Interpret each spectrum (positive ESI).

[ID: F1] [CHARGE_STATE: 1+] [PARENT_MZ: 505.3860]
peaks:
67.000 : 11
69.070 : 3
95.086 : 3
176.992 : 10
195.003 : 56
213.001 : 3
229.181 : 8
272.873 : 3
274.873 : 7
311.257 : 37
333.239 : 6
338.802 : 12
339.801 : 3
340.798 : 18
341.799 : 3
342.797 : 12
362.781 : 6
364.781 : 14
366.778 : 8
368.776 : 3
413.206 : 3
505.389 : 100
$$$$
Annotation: Tentative composition C29H54NaO5+. This ion alone may not settle the call. RT 2776 s.

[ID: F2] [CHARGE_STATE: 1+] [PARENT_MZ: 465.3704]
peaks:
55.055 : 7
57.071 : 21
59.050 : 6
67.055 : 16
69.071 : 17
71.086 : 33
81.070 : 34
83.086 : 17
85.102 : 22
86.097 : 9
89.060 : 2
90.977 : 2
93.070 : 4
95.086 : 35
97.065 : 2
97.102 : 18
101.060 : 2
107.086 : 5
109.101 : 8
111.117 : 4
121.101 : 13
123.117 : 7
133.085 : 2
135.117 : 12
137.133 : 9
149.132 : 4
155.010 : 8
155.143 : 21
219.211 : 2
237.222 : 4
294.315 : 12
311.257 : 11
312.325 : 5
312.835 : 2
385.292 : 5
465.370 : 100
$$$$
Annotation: Fragments with one fitting formula: 95.086 C7H11+, 85.102 C6H13+, 81.070 C6H9+, 71.086 C5H11+, 57.071 C4H9+. RT 2776 s.

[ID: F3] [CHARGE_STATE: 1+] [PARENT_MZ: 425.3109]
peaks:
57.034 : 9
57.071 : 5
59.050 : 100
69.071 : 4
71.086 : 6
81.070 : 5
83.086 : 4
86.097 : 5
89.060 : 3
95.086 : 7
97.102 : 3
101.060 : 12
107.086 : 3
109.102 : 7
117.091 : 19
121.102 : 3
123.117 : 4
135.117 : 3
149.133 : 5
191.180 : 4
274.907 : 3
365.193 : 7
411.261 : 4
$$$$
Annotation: Likely PPG (7), CC(O)COC(C)COC(C)COC(C)COC(C)COC(C)COC(C)CO or a close isomer (C21H44O8, [M+H]+). (p = 0.88). RT 2777 s.
Possible structures for C21H44O8 [M+H]+ (probability): PPG (7), CC(O)COC(C)COC(C)COC(C)COC(C)COC(C)COC(C)CO (26%) | CC(O)COCC(C)OCC(C)OCC(C)OCC(C)OCC(C)OCC(C)O (6%) | none of these (68%)

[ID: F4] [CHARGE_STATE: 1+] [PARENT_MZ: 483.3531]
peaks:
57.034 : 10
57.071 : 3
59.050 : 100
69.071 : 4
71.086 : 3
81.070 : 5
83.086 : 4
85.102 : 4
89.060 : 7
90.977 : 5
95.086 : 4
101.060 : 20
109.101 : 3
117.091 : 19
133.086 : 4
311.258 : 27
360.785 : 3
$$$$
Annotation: Likely PPG (8), CC(O)COC(C)COC(C)COC(C)COC(C)COC(C)COC(C)COC(C)CO or a close isomer (C24H50O9, [M+H]+). (p = 0.81). RT 2777 s.
Possible structures for C24H50O9 [M+H]+ (probability): PPG (8), CC(O)COC(C)COC(C)COC(C)COC(C)COC(C)COC(C)COC(C)CO (23%) | CC(O)COC(C)COC(C)COC(C)COCC(C)OCC(C)OCC(C)OCC(C)O (13%) | none of these (64%)

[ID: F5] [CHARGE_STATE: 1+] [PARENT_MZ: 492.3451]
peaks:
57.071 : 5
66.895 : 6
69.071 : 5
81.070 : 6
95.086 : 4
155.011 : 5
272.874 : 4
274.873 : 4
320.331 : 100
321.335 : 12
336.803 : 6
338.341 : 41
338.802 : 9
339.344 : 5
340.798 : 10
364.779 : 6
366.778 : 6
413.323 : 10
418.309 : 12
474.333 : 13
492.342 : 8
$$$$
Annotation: Likely the lipid LPE O-20:2 (C25H50NO6P, [M+H]+). (p = 0.85). RT 2778 s.

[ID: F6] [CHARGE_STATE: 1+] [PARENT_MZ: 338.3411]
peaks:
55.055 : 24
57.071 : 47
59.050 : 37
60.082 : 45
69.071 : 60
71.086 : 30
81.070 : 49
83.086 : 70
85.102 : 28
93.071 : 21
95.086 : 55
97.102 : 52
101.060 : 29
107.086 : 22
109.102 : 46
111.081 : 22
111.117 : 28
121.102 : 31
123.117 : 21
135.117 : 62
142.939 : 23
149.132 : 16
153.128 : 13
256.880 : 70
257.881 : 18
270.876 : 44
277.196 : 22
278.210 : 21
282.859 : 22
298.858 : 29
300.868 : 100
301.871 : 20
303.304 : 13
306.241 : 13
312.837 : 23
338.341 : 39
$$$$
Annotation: Precursor loses H2O + NH3 to 303.304. The ion is C22H44NO+. May be an in-source fragment. (p = 0.99). RT 2778 s.

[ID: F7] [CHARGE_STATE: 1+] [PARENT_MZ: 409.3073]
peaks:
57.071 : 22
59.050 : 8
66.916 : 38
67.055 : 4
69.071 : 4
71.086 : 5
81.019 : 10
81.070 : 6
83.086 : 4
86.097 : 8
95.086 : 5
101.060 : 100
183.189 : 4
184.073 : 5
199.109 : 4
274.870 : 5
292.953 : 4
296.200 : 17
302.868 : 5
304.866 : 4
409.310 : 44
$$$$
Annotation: Fragments with one fitting formula: 101.060 C5H9O2+, 86.097 C5H12N+, 81.070 C6H9+, 59.050 C3H7O+, 57.071 C4H9+. RT 2778 s.

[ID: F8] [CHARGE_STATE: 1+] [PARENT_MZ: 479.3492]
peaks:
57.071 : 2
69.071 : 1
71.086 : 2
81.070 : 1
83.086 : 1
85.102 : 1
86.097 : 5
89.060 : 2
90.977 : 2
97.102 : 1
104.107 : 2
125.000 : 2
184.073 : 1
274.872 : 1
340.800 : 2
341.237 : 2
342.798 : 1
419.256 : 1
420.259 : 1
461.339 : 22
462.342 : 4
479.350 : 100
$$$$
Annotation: Precursor loses H2O to 461.339. Fragments with one fitting formula: 104.107 C5H14NO+, 89.060 C4H9O2+, 86.097 C5H12N+, 71.086 C5H11+, 57.071 C4H9+. Candidate ion formulas, none certain: C27H47N2O5+ 0.29. RT 2780 s.

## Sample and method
Sample origin: Bathymodiolus azoricus
Mass spectrometer: Q Exactive
Preparation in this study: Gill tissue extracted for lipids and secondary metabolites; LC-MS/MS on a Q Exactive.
Run details: material: gill tissue
Study: Bathymodiolus comp
MassIVE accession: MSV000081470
